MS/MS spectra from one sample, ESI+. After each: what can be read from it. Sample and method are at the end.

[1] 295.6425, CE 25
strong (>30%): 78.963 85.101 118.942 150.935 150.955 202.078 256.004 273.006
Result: Likely multiply charged ion. Another ion of the same compound would help confirm this. RT 22.0 min.

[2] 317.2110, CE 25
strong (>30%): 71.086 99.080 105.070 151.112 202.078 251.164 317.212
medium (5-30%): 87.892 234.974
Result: Best ion formula, uncertain: C20H29O3+. RT 19.5 min.
Fragment ions: 317.212: C20H29O3+ precursor; 251.164: C15H23O3+; 151.112: C10H15O+; 105.070: C8H9+; 99.080: C6H11O+; 71.086: C5H11+

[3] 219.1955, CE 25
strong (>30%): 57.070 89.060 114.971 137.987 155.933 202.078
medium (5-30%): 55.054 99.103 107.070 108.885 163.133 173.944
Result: Likely formula C12H26O3 ([M+H]+, ion C12H27O3+). RT 21.4 min.

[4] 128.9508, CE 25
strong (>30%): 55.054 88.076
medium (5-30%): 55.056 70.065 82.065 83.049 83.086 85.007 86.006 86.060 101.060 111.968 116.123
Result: Not annotated. The spectrum may be mixed. RT 19.8 min.

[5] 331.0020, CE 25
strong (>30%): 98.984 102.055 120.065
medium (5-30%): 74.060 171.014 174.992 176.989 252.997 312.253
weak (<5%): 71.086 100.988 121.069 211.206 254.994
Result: Low-mass fragments fit 120.065 C4H10NO3+, 102.055 C4H8NO2+, 74.060 C3H8NO+. The spectrum may be mixed. RT 19.0 min.

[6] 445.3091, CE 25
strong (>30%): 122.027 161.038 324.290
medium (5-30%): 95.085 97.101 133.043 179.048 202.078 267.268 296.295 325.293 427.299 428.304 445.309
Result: Best ion formula, uncertain: C23H45N2O4S+. Class: Carboxylic acids and derivatives. RT 20.1 min.
Ranked candidates for C23H44N2O4S [M+H]+: CCCCCCCCCCCCCCC(=O)NC(C(=O)NC(CS)C(=O)O)C(C)C (in silico): 0.05; CC(C)CCCCCCCCCCCC(=O)NC(C(=O)NC(CS)C(=O)O)C(C)C (in silico): 0.04; CC(C)CCCCCCCCCCC(=O)NC(CC(C)C)C(=O)NC(CS)C(=O)O (in silico): 0.03; other: 0.88
Fragment ions: 445.309: C23H45N2O4S+ precursor; 427.299: C23H43N2O3S+; 324.290: C20H38NO2+; 296.295: C19H38NO+; 267.268: C18H35O+; 133.043: C4H9N2OS+; 122.027: C3H8NO2S+; 97.101: C7H13+; 95.085: C7H11+

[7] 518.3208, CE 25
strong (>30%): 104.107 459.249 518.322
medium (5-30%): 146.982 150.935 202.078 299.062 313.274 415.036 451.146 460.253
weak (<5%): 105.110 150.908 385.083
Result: Tentatively the lipid LPC 16:0 (C24H50NO7P, [M+Na]+). This scan alone may not settle the call. RT 22.0 min.
Fragment ions: 518.322: C24H50NNaO7P+ precursor; 459.249: C21H41NaO7P+; 313.274: C19H37O3+; 146.982: C2H5NaO4P+; 104.107: C5H14NO+

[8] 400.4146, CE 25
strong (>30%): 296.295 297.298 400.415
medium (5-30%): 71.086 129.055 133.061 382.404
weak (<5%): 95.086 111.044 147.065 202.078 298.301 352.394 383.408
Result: Precursor loses H2O to 382.404. Low-mass fragments fit 129.055 C6H9O3+, 71.086 C5H11+. RT 21.2 min.

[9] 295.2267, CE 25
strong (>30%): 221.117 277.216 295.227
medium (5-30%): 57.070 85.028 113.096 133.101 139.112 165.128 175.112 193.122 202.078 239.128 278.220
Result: Best ion formula, uncertain: C18H31O3+. RT 19.8 min.

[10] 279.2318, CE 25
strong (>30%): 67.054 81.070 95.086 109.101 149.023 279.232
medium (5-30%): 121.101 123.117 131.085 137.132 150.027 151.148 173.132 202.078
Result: The ion is C18H31O2+. Class: Fatty Acyls. This scan alone may not settle the call. RT 22.5 min.
Fragment ions: 279.232: C18H31O2+ precursor; 151.148: C11H19+; 137.132: C10H17+; 131.085: C10H11+; 123.117: C9H15+; 121.101: C9H13+; 109.101: C8H13+; 95.086: C7H11+; 81.070: C6H9+; 67.054: C5H7+

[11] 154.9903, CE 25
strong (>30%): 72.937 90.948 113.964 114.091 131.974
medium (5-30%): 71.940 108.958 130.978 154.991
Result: Likely inorganic or metal-containing ion. RT 22.1 min.

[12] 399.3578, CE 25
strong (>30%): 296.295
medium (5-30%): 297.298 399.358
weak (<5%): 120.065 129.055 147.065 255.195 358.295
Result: Likely pendecamaine, CCCCCCCCCCCCCCCC(=O)NCCC[N+](C)(C)CC(=O)[O-] or a close isomer (C23H46N2O3, [M+H]+). Class: Carboxylic acids and derivatives. RT 21.1 min.
Ranked candidates for C23H46N2O3 [M+H]+: pendecamaine, CCCCCCCCCCCCCCCC(=O)NCCC[N+](C)(C)CC(=O)[O-]: 0.82; other: 0.18
Fragment ions: 399.358: C23H47N2O3+ precursor; 296.295: C19H38NO+

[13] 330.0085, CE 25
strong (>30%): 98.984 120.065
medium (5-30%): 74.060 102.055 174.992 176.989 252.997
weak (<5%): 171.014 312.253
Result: Low-mass fragments fit 120.065 C4H10NO3+, 102.055 C4H8NO2+, 74.060 C3H8NO+. The spectrum may be mixed. RT 19.1 min.

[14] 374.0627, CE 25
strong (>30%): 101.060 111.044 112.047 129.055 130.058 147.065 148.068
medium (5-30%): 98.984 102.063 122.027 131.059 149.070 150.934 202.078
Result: Low-mass fragments fit 147.065 C6H11O4+, 129.055 C6H9O3+, 111.044 C6H7O2+, 101.060 C5H9O2+. The spectrum may be mixed. RT 19.1 min.

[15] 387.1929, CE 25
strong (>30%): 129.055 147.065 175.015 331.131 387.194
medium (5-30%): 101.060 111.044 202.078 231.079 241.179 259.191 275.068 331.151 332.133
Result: Precursor loses C4H8 to 331.131. Candidate ion formulas, none certain: C19H32O6P+ (80% of fragment height). The first would be C19H31O6P as [M+H]+. If C19H32O6P+: fragments: 331.131 C15H24O6P+, 275.068 C11H16O6P+, 241.179 C14H25O3+, 175.015 C6H8O4P+, 129.055 C6H9O3+, 111.044 C6H7O2+, 101.060 C5H9O2+. RT 19.4 min.

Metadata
Sample origin: Homo sapiens
MS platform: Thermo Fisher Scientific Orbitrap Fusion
Extract: methanol
Clinical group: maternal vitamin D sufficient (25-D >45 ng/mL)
Material: infant stool
Run details: chromatography: Reversed phase; Phenomenex Luna C18 (100 mm x 1 mm, 3-micron, 100 angstrom Pore); sample source: Infant Stool MS Ionization; vitamin d status: High
Dataset: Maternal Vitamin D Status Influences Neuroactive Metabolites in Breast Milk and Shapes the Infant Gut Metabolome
